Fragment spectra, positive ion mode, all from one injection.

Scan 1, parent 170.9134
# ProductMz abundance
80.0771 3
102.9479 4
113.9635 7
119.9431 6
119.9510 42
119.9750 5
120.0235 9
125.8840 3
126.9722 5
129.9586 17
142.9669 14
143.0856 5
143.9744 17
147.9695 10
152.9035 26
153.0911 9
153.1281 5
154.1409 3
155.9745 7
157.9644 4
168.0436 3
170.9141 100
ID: Reads as inorganic or metal-containing ion. Retention 164 s.

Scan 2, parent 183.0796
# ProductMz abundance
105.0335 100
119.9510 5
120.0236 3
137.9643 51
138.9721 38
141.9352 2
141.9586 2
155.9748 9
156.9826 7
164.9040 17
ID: Mass differences fit C6H6 to 105.0335. [M+H]+ of C13H10O; a weak lead is Benzophenone, O=C(c1ccccc1)c1ccccc1 or something close to it. Retention 173 s.

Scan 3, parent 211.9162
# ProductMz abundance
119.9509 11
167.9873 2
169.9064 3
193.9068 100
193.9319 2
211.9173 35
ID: Reads as inorganic or metal-containing ion. Retention 178 s.

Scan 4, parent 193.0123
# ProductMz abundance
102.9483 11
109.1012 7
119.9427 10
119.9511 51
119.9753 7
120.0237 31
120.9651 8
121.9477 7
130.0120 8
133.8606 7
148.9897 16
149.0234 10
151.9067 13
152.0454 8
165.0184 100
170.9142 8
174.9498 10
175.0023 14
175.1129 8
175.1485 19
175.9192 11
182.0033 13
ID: Mass differences fit H2O to 175.0023, CO to 165.0184. Tentative composition C9H5O5+. Much of the strong signal is not assigned to this ion. Retention 181 s.

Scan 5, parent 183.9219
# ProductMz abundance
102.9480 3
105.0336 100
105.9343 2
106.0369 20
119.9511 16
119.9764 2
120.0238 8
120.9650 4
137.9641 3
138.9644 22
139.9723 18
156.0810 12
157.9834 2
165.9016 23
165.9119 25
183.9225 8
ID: Mass differences fit H2O to 165.9119. Retention 209 s.

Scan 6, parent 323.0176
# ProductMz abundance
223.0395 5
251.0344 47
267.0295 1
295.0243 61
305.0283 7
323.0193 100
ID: Mass differences fit CO to 295.0243. Candidate ion formulas, none certain: C9H11N2O9S+, score 0.21. Retention 211 s.

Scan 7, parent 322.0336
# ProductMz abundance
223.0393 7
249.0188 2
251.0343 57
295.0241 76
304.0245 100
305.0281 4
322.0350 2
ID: Mass differences fit H2O to 304.0245, HCN to 295.0241. Candidate ion formulas, none certain: C9H12N3O8S+, score 0.60. Top candidate: [M+H]+ of C9H11N3O8S. Retention 212 s.

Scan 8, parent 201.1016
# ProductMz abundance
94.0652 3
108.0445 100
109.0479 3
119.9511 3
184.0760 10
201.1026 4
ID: Mass differences fit NH3 to 184.0760. [M+H]+ of C12H12N2O; a weak lead is 4,4`-Oxydianiline, Nc1ccc(Oc2ccc(N)cc2)cc1 or something close to it. Class: Benzene and substituted derivatives. Retention 219 s.
Candidates for C12H12N2O [M+H]+, with the chance of each: 4,4`-Oxydianiline, Nc1ccc(Oc2ccc(N)cc2)cc1 (12%) | none of these (88%)

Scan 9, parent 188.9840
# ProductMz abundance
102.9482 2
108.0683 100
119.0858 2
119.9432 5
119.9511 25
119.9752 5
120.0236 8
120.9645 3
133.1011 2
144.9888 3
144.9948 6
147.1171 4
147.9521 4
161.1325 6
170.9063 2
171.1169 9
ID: Unknown. Retention 229 s.

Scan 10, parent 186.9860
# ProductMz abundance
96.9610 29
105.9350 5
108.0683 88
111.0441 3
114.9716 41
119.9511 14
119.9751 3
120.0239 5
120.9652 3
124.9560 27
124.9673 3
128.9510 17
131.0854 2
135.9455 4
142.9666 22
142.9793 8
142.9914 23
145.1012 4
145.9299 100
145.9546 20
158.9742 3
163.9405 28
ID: Reads as inorganic or metal-containing ion. Retention 233 s.

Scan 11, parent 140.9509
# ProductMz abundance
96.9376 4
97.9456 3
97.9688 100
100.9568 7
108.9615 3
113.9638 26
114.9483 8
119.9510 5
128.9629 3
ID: Reads as inorganic or metal-containing ion. Retention 239 s.

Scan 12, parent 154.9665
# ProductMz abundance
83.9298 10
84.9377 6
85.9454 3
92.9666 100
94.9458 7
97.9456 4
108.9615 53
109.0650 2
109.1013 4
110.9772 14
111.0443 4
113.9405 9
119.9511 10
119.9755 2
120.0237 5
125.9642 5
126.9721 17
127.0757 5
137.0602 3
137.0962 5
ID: Reads as inorganic or metal-containing ion. Retention 240 s.

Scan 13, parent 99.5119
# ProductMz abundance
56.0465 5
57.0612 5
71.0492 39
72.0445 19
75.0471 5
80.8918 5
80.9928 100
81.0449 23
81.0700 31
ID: No annotation. Retention 241 s.

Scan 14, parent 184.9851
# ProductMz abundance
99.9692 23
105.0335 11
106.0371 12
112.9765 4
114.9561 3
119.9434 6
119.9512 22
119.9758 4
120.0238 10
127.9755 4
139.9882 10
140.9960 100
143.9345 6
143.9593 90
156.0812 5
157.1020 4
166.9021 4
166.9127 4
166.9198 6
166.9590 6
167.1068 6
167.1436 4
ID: Reads as inorganic or metal-containing ion. Retention 243 s.

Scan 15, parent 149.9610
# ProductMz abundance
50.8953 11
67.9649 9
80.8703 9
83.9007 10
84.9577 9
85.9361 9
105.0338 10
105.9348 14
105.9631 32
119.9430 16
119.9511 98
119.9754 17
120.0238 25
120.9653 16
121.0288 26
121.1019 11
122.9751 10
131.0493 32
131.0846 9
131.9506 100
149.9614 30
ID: Reads as inorganic or metal-containing ion. Retention 248 s.

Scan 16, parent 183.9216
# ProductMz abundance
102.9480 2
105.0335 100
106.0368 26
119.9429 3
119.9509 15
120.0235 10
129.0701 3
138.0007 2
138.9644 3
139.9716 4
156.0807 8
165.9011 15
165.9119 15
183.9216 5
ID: Mass differences fit H2O to 165.9119. Retention 271 s.

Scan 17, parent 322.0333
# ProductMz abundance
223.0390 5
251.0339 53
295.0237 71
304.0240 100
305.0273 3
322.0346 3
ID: Mass differences fit H2O to 304.0240, HCN to 295.0237. Candidate ion formulas, none certain: C9H12N3O8S+, score 0.69. Top candidate: [M+H]+ of C9H11N3O8S. Retention 274 s.

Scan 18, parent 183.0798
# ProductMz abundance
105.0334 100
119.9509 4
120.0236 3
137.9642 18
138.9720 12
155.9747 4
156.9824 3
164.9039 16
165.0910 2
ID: Mass differences fit C6H6 to 105.0334. [M+H]+ of C13H10O; a weak lead is Benzophenone, O=C(c1ccccc1)c1ccccc1 or something close to it. Class: Benzene and substituted derivatives. Retention 276 s.
Candidates for C13H10O [M+H]+, with the chance of each: Benzophenone, O=C(c1ccccc1)c1ccccc1 (39%) | 1-phenylhepta-2,4-diyn-1-one, CCC#CC#CC(=O)c1ccccc1 (6%) | none of these (55%)

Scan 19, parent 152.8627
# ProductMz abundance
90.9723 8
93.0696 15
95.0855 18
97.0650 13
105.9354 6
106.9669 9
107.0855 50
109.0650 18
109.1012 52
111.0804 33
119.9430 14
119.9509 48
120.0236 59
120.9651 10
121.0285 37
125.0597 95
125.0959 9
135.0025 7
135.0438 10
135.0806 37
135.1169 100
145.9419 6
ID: No annotation. Retention 281 s.

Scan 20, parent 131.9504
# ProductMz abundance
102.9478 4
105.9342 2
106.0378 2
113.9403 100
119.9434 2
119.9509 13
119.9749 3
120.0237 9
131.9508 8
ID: Reads as inorganic or metal-containing ion. Retention 285 s.

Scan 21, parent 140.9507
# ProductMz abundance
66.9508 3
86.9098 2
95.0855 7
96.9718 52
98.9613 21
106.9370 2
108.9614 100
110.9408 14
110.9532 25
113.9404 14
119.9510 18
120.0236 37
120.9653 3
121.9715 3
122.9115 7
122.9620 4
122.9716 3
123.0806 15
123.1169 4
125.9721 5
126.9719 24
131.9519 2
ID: Reads as inorganic or metal-containing ion. Retention 287 s.

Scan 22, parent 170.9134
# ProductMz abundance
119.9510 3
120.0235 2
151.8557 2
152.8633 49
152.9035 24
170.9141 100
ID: Reads as inorganic or metal-containing ion. Retention 295 s.

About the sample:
Source given for the study: environmental samples
Mass spectrometer: LTQ Orbitrap Velos Pro
Material: stream water
Time: day 21
Treatment: DBNPA biocide
Microcosm type: biotic
Health: hydraulic fracturing impacted
Setting: Laurel stream
Data set: The impacts of the biocide 2-2-dibromo-3-nitrilopropionamide on microbial community structure and degradation potential in streams impacted by hydraulic fracturing activity
Tags: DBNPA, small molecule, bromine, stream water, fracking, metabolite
